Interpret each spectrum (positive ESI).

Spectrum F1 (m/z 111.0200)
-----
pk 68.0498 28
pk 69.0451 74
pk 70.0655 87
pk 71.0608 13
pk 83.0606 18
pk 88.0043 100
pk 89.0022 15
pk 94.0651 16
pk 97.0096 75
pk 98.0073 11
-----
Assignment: No annotation. Eluted at 426 s.

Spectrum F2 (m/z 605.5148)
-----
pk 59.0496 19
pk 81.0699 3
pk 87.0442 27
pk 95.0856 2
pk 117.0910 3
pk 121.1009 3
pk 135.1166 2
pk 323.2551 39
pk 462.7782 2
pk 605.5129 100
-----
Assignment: Best ion formula, uncertain: C38H69O5+. This ion alone may not settle the call. Eluted at 429 s.
Assigned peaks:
59.0496 C3H7O+
81.0699 C6H9+
87.0442 C4H7O2+
95.0856 C7H11+
117.0910 C6H13O2+
605.5129 precursor

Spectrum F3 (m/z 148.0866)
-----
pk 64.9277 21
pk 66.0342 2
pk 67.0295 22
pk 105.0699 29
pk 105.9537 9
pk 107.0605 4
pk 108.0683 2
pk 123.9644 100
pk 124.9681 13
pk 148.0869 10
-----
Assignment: Best ion formula, uncertain: C8H10N3+. Much of the strong signal is not assigned to this ion. Eluted at 430 s.

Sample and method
Organism or sample type: Homo sapiens
MS platform: Q Exactive
Extract: ethanol-water (9:1)
Clinical group: healthy
Method: C18 positive ESI, Q Exactive
Material: feces
Project: Amerindians UrbanizationGradient
Tags: feces, urine, skin, urban
